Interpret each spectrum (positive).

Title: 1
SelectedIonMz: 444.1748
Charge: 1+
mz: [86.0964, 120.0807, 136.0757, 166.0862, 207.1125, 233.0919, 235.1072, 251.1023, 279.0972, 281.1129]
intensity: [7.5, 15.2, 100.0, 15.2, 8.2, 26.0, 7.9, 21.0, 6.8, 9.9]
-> Likely Tyr-Asp-Phe, NC(Cc1ccc(O)cc1)C(=O)NC(CC(=O)O)C(=O)NC(Cc1ccccc1)C(=O)O or a close isomer (C22H25N3O7, [M+H]+). Elutes at 184 s.
Peak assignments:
86.0964 C5H12N+
120.0807 C8H10N+
136.0757 C8H10NO+
166.0862 C9H12NO2+
207.1125 C11H15N2O2+
233.0919 C12H13N2O3+
235.1072 C12H15N2O3+
251.1023 C12H15N2O4+
279.0972 C13H15N2O5+
281.1129 C13H17N2O5+
Ranked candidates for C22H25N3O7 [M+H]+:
Tyr-Asp-Phe, NC(Cc1ccc(O)cc1)C(=O)NC(CC(=O)O)C(=O)NC(Cc1ccccc1)C(=O)O 0.74
none of these 0.26

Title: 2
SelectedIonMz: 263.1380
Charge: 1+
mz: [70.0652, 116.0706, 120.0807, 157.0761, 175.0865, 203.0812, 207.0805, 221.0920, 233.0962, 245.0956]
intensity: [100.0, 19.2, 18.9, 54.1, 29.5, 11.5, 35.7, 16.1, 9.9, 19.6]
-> Best ion formula, uncertain: C14H19N2O3+. Elutes at 185 s.
Peak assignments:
70.0652 C4H8N+
116.0706 C5H10NO2+
120.0807 C8H10N+
157.0761 C10H9N2+
175.0865 C10H11N2O+
203.0812 C11H11N2O2+
221.0920 C11H13N2O3+

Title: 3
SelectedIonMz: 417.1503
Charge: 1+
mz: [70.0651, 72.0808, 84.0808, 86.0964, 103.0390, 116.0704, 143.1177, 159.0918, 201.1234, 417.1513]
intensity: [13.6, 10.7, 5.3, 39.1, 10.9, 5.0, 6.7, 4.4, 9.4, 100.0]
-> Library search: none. Formula candidates: C18H21N6O6+, score 0.60; C17H25N2O10+, score 0.12. The first would be C18H20N6O6 as [M+H]+. Assuming C18H21N6O6+: assigned ions: 159.0918 C10H11N2+, 143.1177 C7H15N2O+, 116.0704 C5H10NO2+, 103.0390 C4H7O3+, 86.0964 C5H12N+, 84.0808 C5H10N+, 72.0808 C4H10N+, 70.0651 C4H8N+. Elutes at 186 s.

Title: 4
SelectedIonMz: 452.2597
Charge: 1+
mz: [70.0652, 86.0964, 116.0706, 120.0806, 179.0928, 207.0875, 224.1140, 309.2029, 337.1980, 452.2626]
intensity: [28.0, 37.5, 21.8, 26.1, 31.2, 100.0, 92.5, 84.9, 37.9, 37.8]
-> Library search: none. No confident formula. Fragments with one fitting formula: 120.0806 C8H10N+, 116.0706 C5H10NO2+, 86.0964 C5H12N+, 70.0652 C4H8N+. Possible markers: 120.0806 (phenylalanine immonium), 86.0964 (leucine or isoleucine immonium), 70.0652 (proline immonium). Elutes at 191 s.

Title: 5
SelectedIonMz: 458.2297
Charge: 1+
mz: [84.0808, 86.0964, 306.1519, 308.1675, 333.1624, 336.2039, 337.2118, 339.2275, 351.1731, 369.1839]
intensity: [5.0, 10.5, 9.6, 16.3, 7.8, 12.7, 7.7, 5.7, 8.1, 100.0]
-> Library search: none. Formula candidates: C21H36N3O6S+, score 0.51. The first would be C21H35N3O6S as [M+H]+. Assuming C21H36N3O6S+: fragment formulas: 369.1839 C18H29N2O4S+, 351.1731 C18H27N2O3S+, 339.2275 C18H31N2O4+, 337.2118 C18H29N2O4+, 333.1624 C18H25N2O2S+, 308.1675 C17H26NO2S+, 306.1519 C17H24NO2S+, 86.0964 C5H12N+, 84.0808 C5H10N+. Elutes at 197 s.

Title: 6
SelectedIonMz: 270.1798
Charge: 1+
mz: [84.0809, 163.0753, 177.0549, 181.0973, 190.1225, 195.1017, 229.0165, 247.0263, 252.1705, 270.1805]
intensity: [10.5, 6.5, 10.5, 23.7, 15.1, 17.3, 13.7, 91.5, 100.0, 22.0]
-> Likely formula C13H23N3O3 ([M+H]+, ion C13H24N3O3+). This scan alone may not settle the call. Elutes at 209 s.
Peak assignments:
84.0809 C5H10N+
163.0753 C10H11O2+
181.0973 C9H13N2O2+
190.1225 C12H16NO+
195.1017 C11H15O3+
252.1705 C13H22N3O2+
270.1805 C13H24N3O3+ precursor

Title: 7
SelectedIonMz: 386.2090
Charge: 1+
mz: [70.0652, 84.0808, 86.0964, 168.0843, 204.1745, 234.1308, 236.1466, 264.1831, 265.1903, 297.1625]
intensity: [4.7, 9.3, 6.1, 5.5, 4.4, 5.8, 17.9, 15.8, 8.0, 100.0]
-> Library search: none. Formula candidates: C18H32N3O4S+, score 0.50. The first would be C18H31N3O4S as [M+H]+. Assuming C18H32N3O4S+: main product ions: 297.1625 C15H25N2O2S+, 265.1903 C15H25N2O2+, 236.1466 C14H22NS+, 234.1308 C14H20NS+, 204.1745 C14H22N+, 168.0843 C9H14NS+, 86.0964 C5H12N+, 84.0808 C5H10N+, 70.0652 C4H8N+. Elutes at 210 s.

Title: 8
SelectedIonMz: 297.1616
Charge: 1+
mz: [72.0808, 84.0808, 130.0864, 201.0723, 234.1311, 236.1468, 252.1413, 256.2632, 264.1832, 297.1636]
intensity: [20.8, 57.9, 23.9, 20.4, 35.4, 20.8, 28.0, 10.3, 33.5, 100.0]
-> Best ion formula, uncertain: C15H25N2O2S+. Elutes at 211 s.
Peak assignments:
72.0808 C4H10N+
84.0808 C5H10N+
130.0864 C6H12NO2+
201.0723 C13H13S+
234.1311 C14H20NS+
236.1468 C14H22NS+
252.1413 C14H22NOS+
264.1832 C15H24N2O2+•
297.1636 C15H25N2O2S+ precursor

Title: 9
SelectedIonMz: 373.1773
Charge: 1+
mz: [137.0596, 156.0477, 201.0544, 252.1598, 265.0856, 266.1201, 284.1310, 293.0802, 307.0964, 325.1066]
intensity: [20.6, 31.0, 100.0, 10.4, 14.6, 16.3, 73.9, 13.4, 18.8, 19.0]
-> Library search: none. Formula candidates: C17H29N2O5S+, score 0.24. Elutes at 211 s.

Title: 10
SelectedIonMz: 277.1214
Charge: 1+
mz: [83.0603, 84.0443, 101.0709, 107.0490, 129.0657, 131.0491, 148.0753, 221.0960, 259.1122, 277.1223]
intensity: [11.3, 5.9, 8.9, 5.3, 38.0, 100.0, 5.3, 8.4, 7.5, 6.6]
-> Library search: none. Formula candidates: C11H21N2O4S+, score 0.09. Fragments with one fitting formula: 129.0657 C5H9N2O2+, 107.0490 C7H7O+, 101.0709 C4H9N2O+, 84.0443 C4H6NO+, 83.0603 C4H7N2+. Elutes at 215 s.

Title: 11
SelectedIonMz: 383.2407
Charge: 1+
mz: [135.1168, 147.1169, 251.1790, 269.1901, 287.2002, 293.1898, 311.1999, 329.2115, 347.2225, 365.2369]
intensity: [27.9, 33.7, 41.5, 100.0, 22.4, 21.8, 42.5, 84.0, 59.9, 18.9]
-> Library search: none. No confident formula. Losses from the precursor: 3 H2O to 329.2115. Fragments with one fitting formula: 147.1169 C11H15+, 135.1168 C10H15+. Elutes at 218 s.

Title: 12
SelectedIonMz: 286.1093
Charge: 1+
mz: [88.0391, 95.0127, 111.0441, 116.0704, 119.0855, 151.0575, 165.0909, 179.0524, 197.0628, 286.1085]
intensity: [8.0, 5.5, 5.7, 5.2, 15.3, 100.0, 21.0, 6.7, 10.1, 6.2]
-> Best ion formula, uncertain: C13H20NO4S+. Elutes at 220 s.
Peak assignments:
88.0391 C3H6NO2+
95.0127 C5H3O2+
111.0441 C6H7O2+
116.0704 C5H10NO2+
119.0855 C9H11+
151.0575 C9H11S+
165.0909 C10H13O2+
179.0524 C10H11OS+
197.0628 C10H13O2S+
286.1085 C13H20NO4S+ precursor

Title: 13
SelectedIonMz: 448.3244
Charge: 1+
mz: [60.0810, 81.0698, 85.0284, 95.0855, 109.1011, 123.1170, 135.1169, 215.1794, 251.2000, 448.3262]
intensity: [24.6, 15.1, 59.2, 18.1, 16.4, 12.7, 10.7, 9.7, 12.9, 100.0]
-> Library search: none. Formula candidates: C23H46NO7+, score 0.62. Assuming C23H46NO7+: main product ions: 215.1794 C16H23+, 135.1169 C10H15+, 123.1170 C9H15+, 109.1011 C8H13+, 95.0855 C7H11+, 85.0284 C4H5O2+, 81.0698 C6H9+. Elutes at 220 s.

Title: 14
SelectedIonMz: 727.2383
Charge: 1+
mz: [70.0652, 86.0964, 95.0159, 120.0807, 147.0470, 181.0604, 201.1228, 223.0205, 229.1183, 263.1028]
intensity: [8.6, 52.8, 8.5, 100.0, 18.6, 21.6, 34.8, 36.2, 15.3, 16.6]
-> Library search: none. No confident formula. Fragments with one fitting formula: 120.0807 C8H10N+, 86.0964 C5H12N+, 70.0652 C4H8N+. Possible markers: 120.0807 (phenylalanine immonium), 86.0964 (leucine or isoleucine immonium). Elutes at 225 s.

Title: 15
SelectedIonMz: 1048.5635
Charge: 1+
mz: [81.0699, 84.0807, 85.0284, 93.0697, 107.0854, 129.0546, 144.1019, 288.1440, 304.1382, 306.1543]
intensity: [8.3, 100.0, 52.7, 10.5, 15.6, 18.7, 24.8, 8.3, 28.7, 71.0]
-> Best ion formula, uncertain: C51H86NO21+. Elutes at 260 s.
Peak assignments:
81.0699 C6H9+
84.0807 C5H10N+
85.0284 C4H5O2+
93.0697 C7H9+
107.0854 C8H11+
129.0546 C6H9O3+
144.1019 C7H14NO2+
288.1440 C13H22NO6+
304.1382 C13H22NO7+
306.1543 C13H24NO7+

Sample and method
Organism: Ursus thibetanus
Acquired on: Q Exactive
Preparation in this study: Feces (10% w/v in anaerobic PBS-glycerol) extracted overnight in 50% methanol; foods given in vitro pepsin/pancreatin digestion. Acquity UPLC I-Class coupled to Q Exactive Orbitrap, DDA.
Material: feces
Method: LC-MS/MS, Q Exactive, DDA
Extract: 50% methanol
Data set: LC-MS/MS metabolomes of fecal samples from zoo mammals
Tags: Feces
